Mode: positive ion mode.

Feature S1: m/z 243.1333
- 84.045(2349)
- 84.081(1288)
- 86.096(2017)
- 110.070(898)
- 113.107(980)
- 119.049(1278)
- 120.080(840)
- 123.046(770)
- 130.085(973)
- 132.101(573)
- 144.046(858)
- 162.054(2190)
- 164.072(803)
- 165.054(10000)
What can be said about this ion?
Assigned ions: 165.054 C9H9O3+, 84.045 C4H6NO+. Best ion formula, uncertain: C11H19N2O4+. Elutes at 53 s.

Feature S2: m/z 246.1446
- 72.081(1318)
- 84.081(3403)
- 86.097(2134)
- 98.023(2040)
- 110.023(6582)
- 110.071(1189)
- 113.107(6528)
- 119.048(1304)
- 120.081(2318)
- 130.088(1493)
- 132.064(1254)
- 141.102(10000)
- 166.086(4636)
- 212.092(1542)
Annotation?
Fragments: 141.102 C7H13N2O+, 110.023 C5H4NO2+. Tentatively Asn-Leu, CC(C)CC(NC(=O)C(N)CC(N)=O)C(=O)O or a related isomer (C10H19N3O4, [M+H]+). Class: Carboxylic acids and derivatives. Elutes at 42 s.
Structure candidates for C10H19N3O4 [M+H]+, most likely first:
- Asn-Leu, CC(C)CC(NC(=O)C(N)CC(N)=O)C(=O)O, p=0.61
- Asparaginyl-Isoleucine, CCC(C)C(NC(=O)C(N)CC(N)=O)C(=O)O, p=0.04
- something else, p=0.35

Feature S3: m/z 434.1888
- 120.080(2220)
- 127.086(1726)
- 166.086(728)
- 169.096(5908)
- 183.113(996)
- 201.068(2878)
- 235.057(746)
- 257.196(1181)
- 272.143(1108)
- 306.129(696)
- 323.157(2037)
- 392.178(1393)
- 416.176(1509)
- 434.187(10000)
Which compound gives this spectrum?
C17H32N5O4S2+; most likely C17H31N5O4S2 as [M+H]+. No structure assigned. A better scan would help confirm this. Elutes at 36 s.

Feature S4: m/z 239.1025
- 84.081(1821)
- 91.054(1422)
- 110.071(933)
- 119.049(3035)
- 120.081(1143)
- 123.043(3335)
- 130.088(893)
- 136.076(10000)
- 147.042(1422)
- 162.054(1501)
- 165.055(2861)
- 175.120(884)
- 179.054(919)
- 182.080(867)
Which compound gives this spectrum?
Peaks explained: 136.076 C8H10NO+, 123.043 C7H7O2+. Tentatively Gly-Tyr, NCC(=O)NC(Cc1ccc(O)cc1)C(=O)O or a related isomer (C11H14N2O4, [M+H]+). Elutes at 34 s.

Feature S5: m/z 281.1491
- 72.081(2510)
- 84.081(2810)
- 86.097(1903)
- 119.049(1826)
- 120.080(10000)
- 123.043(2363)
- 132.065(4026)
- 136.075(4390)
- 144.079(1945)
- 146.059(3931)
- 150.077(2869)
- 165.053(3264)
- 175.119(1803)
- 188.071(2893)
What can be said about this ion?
C14H21N2O4+; most likely C14H20N2O4 as [M+H]+. No structure assigned. Class: Carboxylic acids and derivatives. A better scan would help confirm this. Elutes at 50 s.
Structure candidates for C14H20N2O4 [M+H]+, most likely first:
- Val-Tyr, CC(C)C(N)C(=O)NC(Cc1ccc(O)cc1)C(=O)O, p=0.30
- CCCC(N)C(=O)NC(Cc1ccc(O)cc1)C(=O)O, p=0.04
- something else, p=0.66

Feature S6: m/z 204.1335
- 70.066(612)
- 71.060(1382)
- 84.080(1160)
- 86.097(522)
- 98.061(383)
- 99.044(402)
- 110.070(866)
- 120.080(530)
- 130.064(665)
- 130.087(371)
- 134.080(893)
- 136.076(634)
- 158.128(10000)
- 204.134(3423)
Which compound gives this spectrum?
Main product ions: 158.128 C7H16N3O+, 71.060 C3H7N2+. Best ion formula, uncertain: C8H18N3O3+. Elutes at 24 s.

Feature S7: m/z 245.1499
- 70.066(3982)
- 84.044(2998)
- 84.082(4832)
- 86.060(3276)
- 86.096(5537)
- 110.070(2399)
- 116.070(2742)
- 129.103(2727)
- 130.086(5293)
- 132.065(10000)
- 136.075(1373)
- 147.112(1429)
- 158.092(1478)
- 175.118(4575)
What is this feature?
C11H21N2O4+; most likely C11H20N2O4 as [M+H]+. No structure assigned. A better scan would help confirm this. Elutes at 31 s.
Structure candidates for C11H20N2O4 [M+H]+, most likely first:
- CC(C)CC(N)C(=O)N1CC(O)CC1C(=O)O, p=0.28
- isoleucyl-hydroxyproline, CCC(C)C(N)C(=O)N1CC(O)CC1C(=O)O, p=0.19
- something else, p=0.53

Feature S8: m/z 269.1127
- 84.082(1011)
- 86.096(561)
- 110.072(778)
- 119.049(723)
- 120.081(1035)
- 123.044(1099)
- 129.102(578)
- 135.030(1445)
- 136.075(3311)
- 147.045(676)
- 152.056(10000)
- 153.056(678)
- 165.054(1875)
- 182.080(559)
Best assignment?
Composition C12H17N2O5+; not identified further. A better scan would help confirm this. Elutes at 32 s.

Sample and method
Organism: Mus musculus
Acquired on: maXis
Preparation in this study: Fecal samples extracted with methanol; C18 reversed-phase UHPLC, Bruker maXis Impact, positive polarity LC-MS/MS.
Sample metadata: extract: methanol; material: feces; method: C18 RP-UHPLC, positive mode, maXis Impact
Dataset: SEED Mouse Fecal
